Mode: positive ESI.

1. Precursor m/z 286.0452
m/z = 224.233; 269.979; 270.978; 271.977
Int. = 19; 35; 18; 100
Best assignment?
Likely inorganic or metal-containing ion. A better scan would help confirm this. Confidence 0.78. RT = 4 s

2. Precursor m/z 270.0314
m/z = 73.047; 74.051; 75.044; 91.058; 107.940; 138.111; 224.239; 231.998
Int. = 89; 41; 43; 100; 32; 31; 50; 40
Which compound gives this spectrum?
Likely siloxane background ion. A better scan would help confirm this. Confidence 0.93. RT = 6 s

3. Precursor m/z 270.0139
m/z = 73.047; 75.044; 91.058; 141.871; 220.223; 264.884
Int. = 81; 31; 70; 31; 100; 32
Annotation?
Likely siloxane background ion. A better scan would help confirm this. Confidence 0.93. RT = 7 s

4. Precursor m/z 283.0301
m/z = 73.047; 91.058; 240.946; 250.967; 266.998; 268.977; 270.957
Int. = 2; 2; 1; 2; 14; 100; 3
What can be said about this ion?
Likely inorganic or metal-containing ion. Confidence 0.80. RT = 8 s

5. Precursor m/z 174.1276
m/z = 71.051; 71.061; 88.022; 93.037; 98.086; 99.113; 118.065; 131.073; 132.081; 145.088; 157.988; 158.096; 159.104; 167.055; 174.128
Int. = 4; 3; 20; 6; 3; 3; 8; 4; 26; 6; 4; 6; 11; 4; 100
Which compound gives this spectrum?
Likely 2,2,4-Trimethyl-1,2-dihydroquinoline, CC1=CC(C)(C)Nc2ccccc21 (C12H15N, [M+H]+). Confidence 0.81. RT = 8 s.
Chance of each structure for C12H15N [M+H]+: 2,2,4-Trimethyl-1,2-dihydroquinoline, CC1=CC(C)(C)Nc2ccccc21, p=0.81; not listed, p=0.19
Annotated peaks: 118.065 C8H8N+ loss of C4H8; 131.073 C9H9N+•; 132.081 C9H10N+ loss of C3H6; 145.088 C10H11N+•; 158.096 C11H12N+ loss of CH4; 159.104 C11H13N+•; 174.128 C12H16N+ (precursor)

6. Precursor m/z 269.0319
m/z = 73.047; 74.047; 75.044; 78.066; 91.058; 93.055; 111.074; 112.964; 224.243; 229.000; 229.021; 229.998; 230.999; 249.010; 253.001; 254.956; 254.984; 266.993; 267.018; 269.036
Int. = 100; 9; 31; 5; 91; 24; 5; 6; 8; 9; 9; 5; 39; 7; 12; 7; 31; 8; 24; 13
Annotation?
Small ions: 93.055 C3H9O3+, 75.044 C3H7O2+. No confident formula. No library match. RT = 8 s

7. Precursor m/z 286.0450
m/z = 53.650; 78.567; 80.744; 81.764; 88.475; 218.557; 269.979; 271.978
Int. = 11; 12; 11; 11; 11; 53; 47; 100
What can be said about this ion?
Likely inorganic or metal-containing ion. A better scan would help confirm this. Confidence 0.78. RT = 10 s

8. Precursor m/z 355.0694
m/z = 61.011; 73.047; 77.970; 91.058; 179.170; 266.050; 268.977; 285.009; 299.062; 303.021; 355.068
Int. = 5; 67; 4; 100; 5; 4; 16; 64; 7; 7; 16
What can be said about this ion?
Likely siloxane background ion. Confidence 0.95. RT = 10 s

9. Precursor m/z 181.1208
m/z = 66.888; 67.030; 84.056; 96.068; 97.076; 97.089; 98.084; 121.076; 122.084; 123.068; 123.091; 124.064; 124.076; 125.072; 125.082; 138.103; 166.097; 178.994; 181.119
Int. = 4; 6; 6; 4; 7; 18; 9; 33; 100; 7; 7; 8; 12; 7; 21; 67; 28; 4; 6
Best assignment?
Small ions: 166.097 C8H12N3O+, 138.103 C7H12N3+, 125.082 C5H9N4+, 124.076 C7H10NO+, 123.091 C7H11N2+, 121.076 C7H9N2+, 84.056 C3H6N3+. No confident formula. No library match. RT = 11 s

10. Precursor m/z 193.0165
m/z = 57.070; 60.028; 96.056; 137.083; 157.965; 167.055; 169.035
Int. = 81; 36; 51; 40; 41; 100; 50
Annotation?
Likely siloxane background ion. A better scan would help confirm this. Confidence 0.93. RT = 11 s

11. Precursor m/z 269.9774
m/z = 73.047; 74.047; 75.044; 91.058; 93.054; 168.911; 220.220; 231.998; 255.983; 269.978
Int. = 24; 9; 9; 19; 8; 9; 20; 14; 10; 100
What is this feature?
Likely siloxane background ion. A better scan would help confirm this. Confidence 0.93. RT = 12 s

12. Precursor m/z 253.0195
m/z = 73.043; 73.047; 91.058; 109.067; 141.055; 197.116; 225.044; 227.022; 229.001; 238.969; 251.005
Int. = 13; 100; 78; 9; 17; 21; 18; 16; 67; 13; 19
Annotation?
Probably not a sample metabolite as such: iron adduct ion, FeC7H17O4S+. A better scan would help confirm this. Confidence 0.90. RT = 15 s

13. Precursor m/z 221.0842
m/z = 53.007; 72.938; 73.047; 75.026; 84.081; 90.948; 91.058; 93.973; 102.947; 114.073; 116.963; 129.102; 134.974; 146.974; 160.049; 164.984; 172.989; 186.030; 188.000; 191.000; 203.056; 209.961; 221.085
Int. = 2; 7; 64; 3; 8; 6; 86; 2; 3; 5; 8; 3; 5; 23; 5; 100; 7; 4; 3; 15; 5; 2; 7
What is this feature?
Likely metal adduct ion. A better scan would help confirm this. Confidence 0.95. RT = 19 s

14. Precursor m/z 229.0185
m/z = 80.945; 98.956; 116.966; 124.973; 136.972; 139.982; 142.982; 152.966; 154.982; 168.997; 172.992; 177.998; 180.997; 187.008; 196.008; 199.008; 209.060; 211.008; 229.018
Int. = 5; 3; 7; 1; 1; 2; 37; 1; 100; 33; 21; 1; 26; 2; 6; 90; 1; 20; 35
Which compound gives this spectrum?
Mass differences fit H2O to 211.008, CH2O to 199.008, C2H4O2 to 168.997. No confident formula. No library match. RT = 19 s

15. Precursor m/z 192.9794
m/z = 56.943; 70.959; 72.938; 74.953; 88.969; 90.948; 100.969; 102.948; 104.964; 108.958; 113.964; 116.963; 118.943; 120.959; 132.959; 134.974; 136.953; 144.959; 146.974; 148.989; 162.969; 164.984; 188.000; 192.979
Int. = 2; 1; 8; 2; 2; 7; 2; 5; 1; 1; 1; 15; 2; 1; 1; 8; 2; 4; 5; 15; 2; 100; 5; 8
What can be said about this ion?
Likely inorganic or metal-containing ion. Confidence 0.80. RT = 20 s

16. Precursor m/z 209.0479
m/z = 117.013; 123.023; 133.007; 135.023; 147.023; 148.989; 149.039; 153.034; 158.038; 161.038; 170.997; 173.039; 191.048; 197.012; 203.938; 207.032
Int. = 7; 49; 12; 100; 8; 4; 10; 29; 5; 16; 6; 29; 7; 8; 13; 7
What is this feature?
Probably not a sample metabolite as such: calcium adduct ion, CaC9H13O3+. Confidence 0.57. RT = 20 s

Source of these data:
Acquired on: Q Exactive HF
Run type: blank
Dataset: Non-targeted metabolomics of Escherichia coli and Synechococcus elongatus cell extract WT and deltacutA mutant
